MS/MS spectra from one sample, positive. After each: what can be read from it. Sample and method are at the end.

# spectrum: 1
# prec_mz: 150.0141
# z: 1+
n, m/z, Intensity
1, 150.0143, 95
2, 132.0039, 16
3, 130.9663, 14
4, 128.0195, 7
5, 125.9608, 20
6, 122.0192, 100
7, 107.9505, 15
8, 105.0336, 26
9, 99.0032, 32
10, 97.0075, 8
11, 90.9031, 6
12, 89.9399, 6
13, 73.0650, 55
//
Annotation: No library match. No confident formula. Neutral losses: H2O to 132.0039, CO to 122.0192. Retention 1.5 min.

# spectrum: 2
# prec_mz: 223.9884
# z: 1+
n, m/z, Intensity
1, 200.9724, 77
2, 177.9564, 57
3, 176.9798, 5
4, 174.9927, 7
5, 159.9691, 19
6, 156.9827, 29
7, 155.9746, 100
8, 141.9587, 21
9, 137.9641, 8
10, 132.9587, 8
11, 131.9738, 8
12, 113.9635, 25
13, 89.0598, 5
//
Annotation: Reads as inorganic or metal-containing ion. Retention 1.5 min.

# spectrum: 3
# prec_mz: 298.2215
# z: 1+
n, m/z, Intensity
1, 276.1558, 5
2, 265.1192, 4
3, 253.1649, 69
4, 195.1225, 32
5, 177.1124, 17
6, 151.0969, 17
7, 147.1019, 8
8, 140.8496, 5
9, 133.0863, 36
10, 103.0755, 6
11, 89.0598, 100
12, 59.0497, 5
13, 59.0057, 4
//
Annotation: Ion formula probably C13H32NO6+. Retention 1.5 min.
Annotated peaks: 253.1649 C11H25O6+ (loss of C2H7N) | 195.1225 C8H19O5+ (loss of C5H13NO) | 151.0969 C6H15O4+ (loss of C7H17NO2) | 147.1019 C7H15O3+ (loss of C6H17NO3) | 133.0863 C6H13O3+ (loss of C7H19NO3) | 103.0755 C5H11O2+ (loss of C8H21NO4) | 89.0598 C4H9O2+ | 59.0497 C3H7O+

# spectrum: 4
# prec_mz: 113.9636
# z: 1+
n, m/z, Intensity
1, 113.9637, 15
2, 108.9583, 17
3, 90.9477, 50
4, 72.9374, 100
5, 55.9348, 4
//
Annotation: Probably not a sample metabolite as such: iron adduct ion, FeC2H4NO+. Retention 1.6 min.

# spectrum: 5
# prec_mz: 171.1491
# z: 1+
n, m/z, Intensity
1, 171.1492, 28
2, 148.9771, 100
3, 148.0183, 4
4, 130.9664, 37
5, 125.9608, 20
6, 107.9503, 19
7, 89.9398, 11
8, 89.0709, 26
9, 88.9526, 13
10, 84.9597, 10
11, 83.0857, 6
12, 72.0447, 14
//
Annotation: Ion formula probably C9H19N2O+. Some main peaks are unassigned, so the spectrum may be mixed. Retention 1.6 min.

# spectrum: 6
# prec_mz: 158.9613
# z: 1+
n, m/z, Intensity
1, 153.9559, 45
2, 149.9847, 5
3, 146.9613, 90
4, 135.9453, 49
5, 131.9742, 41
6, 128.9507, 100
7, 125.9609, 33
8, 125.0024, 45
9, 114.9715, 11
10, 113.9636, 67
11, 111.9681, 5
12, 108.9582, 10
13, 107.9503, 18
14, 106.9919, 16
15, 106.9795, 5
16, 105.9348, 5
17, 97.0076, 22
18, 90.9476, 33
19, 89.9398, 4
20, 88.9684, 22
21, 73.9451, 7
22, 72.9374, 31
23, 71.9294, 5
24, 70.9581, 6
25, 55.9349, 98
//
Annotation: Reads as inorganic or metal-containing ion. Retention 1.6 min.

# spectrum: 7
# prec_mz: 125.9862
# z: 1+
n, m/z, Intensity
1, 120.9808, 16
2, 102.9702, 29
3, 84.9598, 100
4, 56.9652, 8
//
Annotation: Probably not a sample metabolite as such: calcium adduct ion, CaC3H4NO2+. Retention 1.6 min.

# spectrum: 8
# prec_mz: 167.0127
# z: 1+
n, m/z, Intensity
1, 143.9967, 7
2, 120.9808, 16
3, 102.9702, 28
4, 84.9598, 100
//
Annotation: Reads as inorganic or metal-containing ion. Retention 1.6 min.

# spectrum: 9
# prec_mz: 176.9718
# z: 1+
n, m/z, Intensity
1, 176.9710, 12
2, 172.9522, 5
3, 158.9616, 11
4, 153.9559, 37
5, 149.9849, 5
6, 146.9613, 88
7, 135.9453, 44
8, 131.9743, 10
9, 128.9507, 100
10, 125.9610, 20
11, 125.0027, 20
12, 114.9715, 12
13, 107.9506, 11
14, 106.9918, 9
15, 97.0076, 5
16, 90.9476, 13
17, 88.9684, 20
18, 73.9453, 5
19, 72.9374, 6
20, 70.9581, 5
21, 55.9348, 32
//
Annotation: Reads as inorganic or metal-containing ion. Retention 1.6 min.

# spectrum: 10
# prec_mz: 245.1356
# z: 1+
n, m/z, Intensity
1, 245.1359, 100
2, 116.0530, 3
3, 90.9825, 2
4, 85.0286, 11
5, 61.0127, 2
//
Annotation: C10H22NaO5+; most likely C10H22O5 as [M+Na]+. No structure assigned. Class: Organooxygen compounds. Another ion of the same compound would help confirm this. Retention 1.6 min.
Annotated peaks: 245.1359 C10H22NaO5+ precursor | 85.0286 C4H5O2+ (loss of C6H17NaO3)

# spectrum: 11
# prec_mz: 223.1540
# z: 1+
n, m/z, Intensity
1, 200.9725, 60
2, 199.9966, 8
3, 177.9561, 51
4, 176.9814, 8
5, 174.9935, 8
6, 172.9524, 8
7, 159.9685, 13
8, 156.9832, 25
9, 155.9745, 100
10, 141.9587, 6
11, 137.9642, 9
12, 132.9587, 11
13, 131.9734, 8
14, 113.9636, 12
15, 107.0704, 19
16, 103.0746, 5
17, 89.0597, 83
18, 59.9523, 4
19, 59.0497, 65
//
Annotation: C10H23O5+; most likely C10H22O5 as [M+H]+. No structure assigned. Some main peaks are unassigned, so the spectrum may be mixed. Retention 1.6 min.

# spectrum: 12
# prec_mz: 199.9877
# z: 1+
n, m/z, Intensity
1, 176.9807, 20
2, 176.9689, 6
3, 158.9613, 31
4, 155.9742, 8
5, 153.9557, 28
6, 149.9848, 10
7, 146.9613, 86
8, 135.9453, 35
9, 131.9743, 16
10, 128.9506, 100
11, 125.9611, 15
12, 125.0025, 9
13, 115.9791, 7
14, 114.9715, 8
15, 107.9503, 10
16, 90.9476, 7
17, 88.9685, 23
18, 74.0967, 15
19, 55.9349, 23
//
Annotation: Reads as inorganic or metal-containing ion. Retention 1.6 min.

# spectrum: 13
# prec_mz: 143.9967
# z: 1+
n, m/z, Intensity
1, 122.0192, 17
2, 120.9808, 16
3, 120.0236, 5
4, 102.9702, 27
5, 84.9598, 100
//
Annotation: Reads as inorganic or metal-containing ion. Retention 1.6 min.

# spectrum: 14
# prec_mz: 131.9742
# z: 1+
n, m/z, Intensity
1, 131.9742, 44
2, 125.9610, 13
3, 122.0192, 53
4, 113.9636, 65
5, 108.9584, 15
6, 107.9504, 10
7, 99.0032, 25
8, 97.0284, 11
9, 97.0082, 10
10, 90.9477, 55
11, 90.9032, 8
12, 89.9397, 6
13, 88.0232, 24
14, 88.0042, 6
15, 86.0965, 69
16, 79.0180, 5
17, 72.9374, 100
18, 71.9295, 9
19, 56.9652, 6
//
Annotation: Probably not a sample metabolite as such: iron adduct ion, FeC2H6NO2+. Retention 1.7 min.

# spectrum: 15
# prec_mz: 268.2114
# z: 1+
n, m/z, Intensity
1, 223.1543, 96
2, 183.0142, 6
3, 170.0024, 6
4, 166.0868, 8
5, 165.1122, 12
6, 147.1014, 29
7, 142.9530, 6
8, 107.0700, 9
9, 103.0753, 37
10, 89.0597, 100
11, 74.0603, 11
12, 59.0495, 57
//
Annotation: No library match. No confident formula. Neutral losses: C2H7N to 223.1543. Small ions: 107.0700 C4H11O3+, 59.0495 C3H7O+. Retention 1.7 min.

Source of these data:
Organism or sample type: Homo sapiens
Instrument: Q Exactive
Sample: time: 12:00 h; material: saliva; extract: 80% methanol
Title: SEED - Saliva Dataset
MassIVE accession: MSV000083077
